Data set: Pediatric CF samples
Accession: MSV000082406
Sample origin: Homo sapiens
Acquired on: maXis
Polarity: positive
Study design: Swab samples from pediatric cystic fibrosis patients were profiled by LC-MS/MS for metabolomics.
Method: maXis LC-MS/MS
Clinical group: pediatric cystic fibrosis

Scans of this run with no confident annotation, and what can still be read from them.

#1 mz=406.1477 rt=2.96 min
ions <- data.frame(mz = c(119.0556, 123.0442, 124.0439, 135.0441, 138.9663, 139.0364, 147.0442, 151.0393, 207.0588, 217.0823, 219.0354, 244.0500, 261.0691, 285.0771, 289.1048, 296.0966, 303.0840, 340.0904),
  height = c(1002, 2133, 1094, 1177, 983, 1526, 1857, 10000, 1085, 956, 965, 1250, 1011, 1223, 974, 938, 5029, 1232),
  ion = c(NA, "C7H7O2+", NA, "C8H7O2+", NA, NA, "C9H7O2+", "C8H7O3+", NA, NA, NA, NA, NA, "C19H11NO2+•", "C16H17O5+", NA, "C16H15O6+", NA))
-> Best ion formula, uncertain: C20H24NO8+.

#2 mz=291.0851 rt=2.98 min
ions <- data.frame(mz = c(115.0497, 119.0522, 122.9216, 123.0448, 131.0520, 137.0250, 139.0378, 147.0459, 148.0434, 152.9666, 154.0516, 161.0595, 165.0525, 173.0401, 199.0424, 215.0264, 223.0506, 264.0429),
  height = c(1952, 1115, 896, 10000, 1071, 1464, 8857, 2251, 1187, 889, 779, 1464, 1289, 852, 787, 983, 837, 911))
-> The ion is C15H15O6+.

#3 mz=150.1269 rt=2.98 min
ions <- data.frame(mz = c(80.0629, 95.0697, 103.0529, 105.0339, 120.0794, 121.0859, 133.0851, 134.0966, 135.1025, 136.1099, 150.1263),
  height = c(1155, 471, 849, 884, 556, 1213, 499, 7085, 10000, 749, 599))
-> The ion is C10H16N+. A better scan would help confirm this. Much of the strong signal is not assigned to this ion.

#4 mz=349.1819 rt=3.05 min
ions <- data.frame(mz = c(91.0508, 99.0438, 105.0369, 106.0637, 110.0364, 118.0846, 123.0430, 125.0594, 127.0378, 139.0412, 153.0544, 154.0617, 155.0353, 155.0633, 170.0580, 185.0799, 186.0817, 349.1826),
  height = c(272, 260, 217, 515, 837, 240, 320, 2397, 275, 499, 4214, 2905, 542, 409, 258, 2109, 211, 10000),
  ion = c(NA, "C5H7O2+", NA, NA, "C6H6O2+•", NA, "C7H7O2+", "C7H9O2+", "C6H7O3+", NA, "C8H9O3+", "C8H10O3+•", NA, NA, NA, "C9H13O4+", NA, "C14H30NaO8+ precursor"))
-> [M+Na]+ of C14H30O8; a weak lead is heptaethylene glycol, OCCOCCOCCOCCOCCOCCOCCO or something close to it. Another ion of the same compound would help confirm this.

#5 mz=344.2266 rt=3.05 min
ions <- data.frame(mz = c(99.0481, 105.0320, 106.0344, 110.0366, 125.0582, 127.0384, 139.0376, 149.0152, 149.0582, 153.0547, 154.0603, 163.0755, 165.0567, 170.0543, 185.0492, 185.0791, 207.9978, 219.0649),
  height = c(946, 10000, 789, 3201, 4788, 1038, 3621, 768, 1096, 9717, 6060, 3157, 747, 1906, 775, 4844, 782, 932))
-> Best ion formula, uncertain: C14H34NO8+. A better scan would help confirm this.

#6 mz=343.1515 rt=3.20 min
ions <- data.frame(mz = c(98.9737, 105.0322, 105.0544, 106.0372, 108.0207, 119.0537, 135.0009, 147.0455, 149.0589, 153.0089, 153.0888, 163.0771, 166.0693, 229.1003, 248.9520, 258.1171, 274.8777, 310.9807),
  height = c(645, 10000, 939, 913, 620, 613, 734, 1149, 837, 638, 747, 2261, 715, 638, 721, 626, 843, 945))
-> The ion is C20H23O5+. A better scan would help confirm this.

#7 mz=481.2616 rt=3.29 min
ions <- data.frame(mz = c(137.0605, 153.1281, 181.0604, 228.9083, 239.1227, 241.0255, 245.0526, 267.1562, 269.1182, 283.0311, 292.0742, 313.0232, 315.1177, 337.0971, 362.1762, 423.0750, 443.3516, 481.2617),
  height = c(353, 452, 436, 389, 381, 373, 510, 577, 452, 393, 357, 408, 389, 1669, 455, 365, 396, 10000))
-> Best ion formula, uncertain: C20H42NaO11+. Another ion of the same compound would help confirm this.

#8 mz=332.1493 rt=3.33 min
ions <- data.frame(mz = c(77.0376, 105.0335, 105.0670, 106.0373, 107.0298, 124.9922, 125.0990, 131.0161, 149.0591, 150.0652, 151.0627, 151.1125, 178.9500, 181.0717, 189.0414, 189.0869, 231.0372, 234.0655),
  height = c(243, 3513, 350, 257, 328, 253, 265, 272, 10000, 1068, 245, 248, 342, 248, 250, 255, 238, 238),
  ion = c(NA, "C7H5O+", NA, NA, NA, NA, NA, NA, "C9H9O2+", NA, NA, NA, NA, NA, NA, NA, NA, NA))
-> The ion is C18H22NO5+. A better scan would help confirm this.

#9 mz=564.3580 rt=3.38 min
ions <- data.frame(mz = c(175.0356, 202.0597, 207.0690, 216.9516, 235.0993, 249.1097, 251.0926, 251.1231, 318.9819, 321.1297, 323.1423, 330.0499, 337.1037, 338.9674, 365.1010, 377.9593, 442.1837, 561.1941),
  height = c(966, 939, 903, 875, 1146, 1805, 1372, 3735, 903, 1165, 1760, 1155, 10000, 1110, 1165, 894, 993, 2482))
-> Best ion formula, uncertain: C24H54NO13+. A better scan would help confirm this. Much of the strong signal is not assigned to this ion.

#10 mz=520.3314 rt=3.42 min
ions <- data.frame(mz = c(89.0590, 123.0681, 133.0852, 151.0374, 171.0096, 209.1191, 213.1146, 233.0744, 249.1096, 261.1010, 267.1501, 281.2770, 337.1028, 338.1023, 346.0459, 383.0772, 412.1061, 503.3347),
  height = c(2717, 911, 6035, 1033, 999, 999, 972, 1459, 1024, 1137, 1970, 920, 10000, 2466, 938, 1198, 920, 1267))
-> The ion is C22H50NO12+. A better scan would help confirm this. Much of the strong signal is not assigned to this ion.

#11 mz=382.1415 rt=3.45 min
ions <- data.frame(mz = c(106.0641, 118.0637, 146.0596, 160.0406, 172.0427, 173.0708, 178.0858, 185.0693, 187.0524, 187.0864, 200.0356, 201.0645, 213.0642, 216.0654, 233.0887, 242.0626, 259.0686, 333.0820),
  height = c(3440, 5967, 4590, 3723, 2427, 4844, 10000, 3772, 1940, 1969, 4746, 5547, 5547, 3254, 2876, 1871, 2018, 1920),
  ion = c("C7H8N+", NA, "C9H8NO+", NA, "C7H10NO2S+", "C10H9N2O+", "C10H12NO2+", NA, "C7H11N2O2S+", "C11H11N2O+", NA, "C11H9N2O2+", "C12H9N2O2+", "C12H10NO3+", NA, "C14H12NOS+", NA, NA))
-> Best ion formula, uncertain: C17H24N3O5S+. A better scan would help confirm this.

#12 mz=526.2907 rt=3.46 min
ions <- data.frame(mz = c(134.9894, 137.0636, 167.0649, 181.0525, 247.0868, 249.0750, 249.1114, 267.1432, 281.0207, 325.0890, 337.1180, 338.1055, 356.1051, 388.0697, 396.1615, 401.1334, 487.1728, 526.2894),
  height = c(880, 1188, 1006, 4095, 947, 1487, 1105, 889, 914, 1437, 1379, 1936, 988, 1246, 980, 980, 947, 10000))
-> [M+H]+ of C30H35N7O2; best candidate, uncertain: Almonertinib, C=CC(=O)Nc1cc(Nc2nccc(-c3cn(C4CC4)c4ccccc34)n2)c(OC)cc1N(C)CCN(C)C.

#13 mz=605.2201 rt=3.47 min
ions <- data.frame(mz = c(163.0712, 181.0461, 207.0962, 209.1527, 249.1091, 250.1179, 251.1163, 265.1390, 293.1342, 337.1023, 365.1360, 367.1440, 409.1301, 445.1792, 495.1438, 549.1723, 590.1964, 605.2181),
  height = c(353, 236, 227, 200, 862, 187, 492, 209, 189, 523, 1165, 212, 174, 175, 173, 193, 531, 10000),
  ion = c(NA, "C7H10NaO4+", NA, "C13H21O2+", "C12H18NaO4+", NA, NA, "C13H22NaO4+", "C14H22NaO5+", "C18H18NaO5+", "C20H22NaO5+", NA, "C14H26NaO12+", NA, "C21H28NaO12+", NA, "C27H35NaO13+•", "C28H38NaO13+ precursor"))
-> [M+Na]+ of C28H38O13; a weak lead is Lyoniresinol 9'-glucoside, COc1cc(C2c3c(cc(OC)c(O)c3OC)CC(CO)C2COC2OC(CO)C(O)C(O)C2O)cc(OC)c1O or something close to it. A better scan would help confirm this.
Candidates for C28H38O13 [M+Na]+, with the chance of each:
Lyoniresinol 9'-glucoside, COc1cc(C2c3c(cc(OC)c(O)c3OC)CC(CO)C2COC2OC(CO)C(O)C(O)C2O)cc(OC)c1O: 0.56
not listed: 0.44

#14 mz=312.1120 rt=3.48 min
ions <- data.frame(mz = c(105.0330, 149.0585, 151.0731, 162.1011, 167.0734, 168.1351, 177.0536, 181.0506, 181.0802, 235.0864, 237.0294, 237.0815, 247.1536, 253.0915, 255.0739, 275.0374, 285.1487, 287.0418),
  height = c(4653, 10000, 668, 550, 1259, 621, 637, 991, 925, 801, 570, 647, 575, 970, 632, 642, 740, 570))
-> Unassigned.

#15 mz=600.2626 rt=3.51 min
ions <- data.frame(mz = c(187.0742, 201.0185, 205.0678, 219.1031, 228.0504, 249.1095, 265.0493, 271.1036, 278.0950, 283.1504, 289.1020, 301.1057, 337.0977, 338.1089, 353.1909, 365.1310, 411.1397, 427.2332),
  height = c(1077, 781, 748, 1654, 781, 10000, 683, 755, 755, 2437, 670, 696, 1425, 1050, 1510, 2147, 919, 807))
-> Best ion formula, uncertain: C28H42NO13+.
